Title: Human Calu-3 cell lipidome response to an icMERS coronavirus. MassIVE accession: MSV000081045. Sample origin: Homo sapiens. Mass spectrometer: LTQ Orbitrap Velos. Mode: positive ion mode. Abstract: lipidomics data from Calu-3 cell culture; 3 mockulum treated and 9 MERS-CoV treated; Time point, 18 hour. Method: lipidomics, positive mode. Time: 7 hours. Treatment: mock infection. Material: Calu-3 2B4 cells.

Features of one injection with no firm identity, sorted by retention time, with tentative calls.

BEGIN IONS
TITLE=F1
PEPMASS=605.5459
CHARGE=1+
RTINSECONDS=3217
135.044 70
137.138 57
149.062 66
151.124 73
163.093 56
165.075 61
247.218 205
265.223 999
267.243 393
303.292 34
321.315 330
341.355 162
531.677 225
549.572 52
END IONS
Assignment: Ion formula C39H73O4+; adduct and structure open. This scan alone may not settle the call.

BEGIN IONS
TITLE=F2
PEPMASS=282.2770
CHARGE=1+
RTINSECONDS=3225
95.085 76 C7H11+
97.101 119 C7H13+
109.101 66 C8H13+
111.116 97 C8H15+
114.091 103 C6H12NO+
121.101 67 C9H13+
128.107 82 C7H14NO+
135.116 113 C10H15+
142.122 66 C8H16NO+
149.132 103 C11H17+
163.148 72
247.241 347 C18H31+ (H2O + NH3 lost)
265.252 317 C18H33O+ (NH3 lost)
282.278 999 precursor
END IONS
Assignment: A weak lead: FA 18:1 amide, C18H35NO, [M+H]+. Estimated probability 0.61.

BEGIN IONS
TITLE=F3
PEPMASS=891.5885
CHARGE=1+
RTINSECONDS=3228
441.287 30
583.486 103
601.478 36
607.457 117 C36H63O7+
631.594 999
706.639 153
709.519 37
809.604 65
831.420 52
832.574 60
833.704 51
847.694 39
873.648 248
874.788 56
END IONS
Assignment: A weak lead: PI 38:2, C47H87O13P, [M+H]+. This ion alone may not settle the call. Estimated probability 0.68.

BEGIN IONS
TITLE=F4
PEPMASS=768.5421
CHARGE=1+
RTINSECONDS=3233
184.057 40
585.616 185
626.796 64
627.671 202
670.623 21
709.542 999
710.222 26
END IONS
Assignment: Best ion formula, uncertain: C43H77NO8P+. What was isolated is the M+2 isotope of that ion.

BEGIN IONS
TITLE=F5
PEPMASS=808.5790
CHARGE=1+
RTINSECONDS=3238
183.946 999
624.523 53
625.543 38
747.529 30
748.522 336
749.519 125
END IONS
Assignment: Best ion formula, uncertain: C46H83NO8P+. Some main peaks are unassigned, so the spectrum may be mixed.

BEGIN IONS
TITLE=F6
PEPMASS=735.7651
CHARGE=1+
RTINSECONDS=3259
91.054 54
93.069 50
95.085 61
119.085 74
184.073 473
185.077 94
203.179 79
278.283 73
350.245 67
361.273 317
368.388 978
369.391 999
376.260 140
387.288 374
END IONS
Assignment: The ion at 368.388 would be the monomer if this is a proton-bound dimer. Low-mass fragments fit 119.085 C9H11+, 95.085 C7H11+, 93.069 C7H9+, 91.054 C7H7+. No confident formula. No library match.

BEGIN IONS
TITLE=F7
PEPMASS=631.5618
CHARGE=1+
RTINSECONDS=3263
95.085 862 C7H11+
97.101 283 C7H13+
107.085 132 C8H11+
109.101 616 C8H13+
111.117 155 C8H15+
121.101 241 C9H13+
123.117 330 C9H15+
133.101 144 C10H13+
135.117 147 C10H15+
137.132 150 C10H17+
161.132 154 C12H17+
267.268 128 C18H35O+
341.304 983 C21H41O3+
631.565 999 precursor
END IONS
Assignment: Likely formula C41H76O5 ([M+H-H2O]+, ion C41H75O4+). Estimated probability 0.91.

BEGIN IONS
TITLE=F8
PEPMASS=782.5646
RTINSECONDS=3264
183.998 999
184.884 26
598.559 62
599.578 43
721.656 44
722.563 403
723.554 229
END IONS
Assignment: Best ion formula, uncertain: C44H81NO8P+. This scan alone may not settle the call. Some main peaks are unassigned, so the spectrum may be mixed.

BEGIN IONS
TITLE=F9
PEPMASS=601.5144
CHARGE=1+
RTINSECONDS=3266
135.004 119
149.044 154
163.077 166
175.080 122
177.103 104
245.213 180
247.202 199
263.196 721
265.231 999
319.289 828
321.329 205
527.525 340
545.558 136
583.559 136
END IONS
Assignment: Best ion formula, uncertain: C39H69O4+. This scan alone may not settle the call. Some main peaks are unassigned, so the spectrum may be mixed.

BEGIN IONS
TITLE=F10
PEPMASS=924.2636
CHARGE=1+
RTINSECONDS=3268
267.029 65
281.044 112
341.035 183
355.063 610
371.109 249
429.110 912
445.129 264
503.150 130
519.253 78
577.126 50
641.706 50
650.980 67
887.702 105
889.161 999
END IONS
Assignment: Reads as siloxane background ion. This scan alone may not settle the call. Estimated probability 0.93.

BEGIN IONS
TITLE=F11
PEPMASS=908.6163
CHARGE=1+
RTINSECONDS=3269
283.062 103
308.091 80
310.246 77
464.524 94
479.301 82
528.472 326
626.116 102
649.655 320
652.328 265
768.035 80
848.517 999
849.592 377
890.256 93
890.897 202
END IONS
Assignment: Best ion formula, uncertain: C47H91NO13P+. This scan alone may not settle the call.

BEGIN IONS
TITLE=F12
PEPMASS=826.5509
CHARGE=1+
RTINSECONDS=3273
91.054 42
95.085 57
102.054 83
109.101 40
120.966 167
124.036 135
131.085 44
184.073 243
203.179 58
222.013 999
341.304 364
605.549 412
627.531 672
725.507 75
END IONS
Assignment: Low-mass fragments fit 102.054 C4H8NO2+, 95.085 C7H11+. No confident formula. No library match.

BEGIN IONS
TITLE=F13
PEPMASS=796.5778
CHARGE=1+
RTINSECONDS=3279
184.023 999 C7H6NO5+
185.011 38
186.028 27
612.608 48 C42H78NO+
613.609 21
654.740 27
655.661 26
735.590 32
736.615 366
737.595 120
END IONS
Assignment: Best ion formula, uncertain: C45H83NO8P+.

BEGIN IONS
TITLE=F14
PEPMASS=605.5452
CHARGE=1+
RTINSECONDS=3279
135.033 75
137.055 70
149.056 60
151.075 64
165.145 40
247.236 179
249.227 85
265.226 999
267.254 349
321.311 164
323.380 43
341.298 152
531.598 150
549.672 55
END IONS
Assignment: Best ion formula, uncertain: C39H73O4+. This scan alone may not settle the call.

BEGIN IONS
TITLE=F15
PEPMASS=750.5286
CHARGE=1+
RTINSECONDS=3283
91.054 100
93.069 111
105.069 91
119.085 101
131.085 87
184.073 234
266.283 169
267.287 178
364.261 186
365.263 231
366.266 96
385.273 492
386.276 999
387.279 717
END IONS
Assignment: Low-mass fragments fit 131.085 C10H11+, 119.085 C9H11+, 105.069 C8H9+, 93.069 C7H9+, 91.054 C7H7+. No confident formula. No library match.

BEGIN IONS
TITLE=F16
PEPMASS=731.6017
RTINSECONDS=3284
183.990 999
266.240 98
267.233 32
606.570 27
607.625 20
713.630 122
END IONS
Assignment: Ion formula C41H84N2O6P+; adduct and structure open. This scan alone may not settle the call.

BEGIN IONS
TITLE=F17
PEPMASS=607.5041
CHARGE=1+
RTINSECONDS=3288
91.054 259 C7H7+
93.069 526 C7H9+
95.085 999 C7H11+
97.064 282 C6H9O+
97.101 318 C7H13+
107.085 356 C8H11+
109.101 490 C8H13+
121.101 494 C9H13+
123.116 186 C9H15+
131.085 178 C10H11+
135.116 329 C10H15+
279.267 456 C19H35O+
439.202 212
495.265 351
END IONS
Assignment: Best ion formula, uncertain: C41H67O3+.

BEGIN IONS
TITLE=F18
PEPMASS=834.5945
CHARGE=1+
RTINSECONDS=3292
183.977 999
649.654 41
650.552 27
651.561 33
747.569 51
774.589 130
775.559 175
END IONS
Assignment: Best ion formula, uncertain: C48H85NO8P+.

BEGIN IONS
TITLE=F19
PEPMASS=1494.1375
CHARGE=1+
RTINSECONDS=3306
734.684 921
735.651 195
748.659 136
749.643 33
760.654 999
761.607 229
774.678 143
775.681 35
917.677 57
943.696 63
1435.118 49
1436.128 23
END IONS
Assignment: Best ion formula, uncertain: C80H164N2NaO16P2+. This ion alone may not settle the call. Some main peaks are unassigned, so the spectrum may be mixed.

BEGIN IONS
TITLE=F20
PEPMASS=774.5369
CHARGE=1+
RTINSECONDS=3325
184.009 35
198.045 201
292.310 26
385.310 331 C26H41O2+
390.313 999 C21H45NO3P+
633.708 27
756.613 164
END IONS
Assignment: Best ion formula, uncertain: C45H77NO7P+. This scan alone may not settle the call. Estimated probability 0.89.

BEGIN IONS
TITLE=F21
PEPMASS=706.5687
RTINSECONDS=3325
184.016 999 C7H7NO3P+
266.285 237
END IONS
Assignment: A weak lead: PC O-31:0, C39H80NO7P, [M+H]+. This scan alone may not settle the call. Estimated probability 0.67.

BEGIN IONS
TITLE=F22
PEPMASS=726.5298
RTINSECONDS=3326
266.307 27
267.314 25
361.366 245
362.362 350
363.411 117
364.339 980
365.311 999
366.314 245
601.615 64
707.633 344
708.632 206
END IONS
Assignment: Ion formula C41H75NO7P+; adduct and structure open. What was isolated is the M+2 isotope of that ion.

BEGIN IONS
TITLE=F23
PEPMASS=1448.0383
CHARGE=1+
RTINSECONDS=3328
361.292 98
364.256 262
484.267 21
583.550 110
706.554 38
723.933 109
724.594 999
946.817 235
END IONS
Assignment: Best ion formula, uncertain: C82H149N2O14P2+. This ion alone may not settle the call. Some main peaks are unassigned, so the spectrum may be mixed.

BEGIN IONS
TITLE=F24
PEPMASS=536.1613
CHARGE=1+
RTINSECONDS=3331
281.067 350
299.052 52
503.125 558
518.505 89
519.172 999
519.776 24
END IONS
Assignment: Reads as siloxane background ion. This scan alone may not settle the call. Estimated probability 0.93.

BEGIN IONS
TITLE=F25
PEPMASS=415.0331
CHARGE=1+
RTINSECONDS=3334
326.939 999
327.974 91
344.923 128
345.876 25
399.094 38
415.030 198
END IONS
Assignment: Reads as inorganic or metal-containing ion. Estimated probability 0.80.

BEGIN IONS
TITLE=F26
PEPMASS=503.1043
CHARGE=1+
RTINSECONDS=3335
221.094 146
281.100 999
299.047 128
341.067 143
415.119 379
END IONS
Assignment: Reads as siloxane background ion. This scan alone may not settle the call. Estimated probability 0.93.

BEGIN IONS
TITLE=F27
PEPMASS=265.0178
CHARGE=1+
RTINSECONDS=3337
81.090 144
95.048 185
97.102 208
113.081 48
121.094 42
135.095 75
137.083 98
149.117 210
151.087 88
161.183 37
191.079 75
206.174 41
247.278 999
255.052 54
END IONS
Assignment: Reads as inorganic or metal-containing ion. This scan alone may not settle the call. Estimated probability 0.78.

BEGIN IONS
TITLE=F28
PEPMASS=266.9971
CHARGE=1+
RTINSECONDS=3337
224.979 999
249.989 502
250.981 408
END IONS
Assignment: Reads as inorganic or metal-containing ion. Estimated probability 0.80.

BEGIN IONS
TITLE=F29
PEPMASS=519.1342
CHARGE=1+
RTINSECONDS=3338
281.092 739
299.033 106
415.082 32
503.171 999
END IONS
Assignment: Reads as siloxane background ion. This scan alone may not settle the call. Estimated probability 0.93.
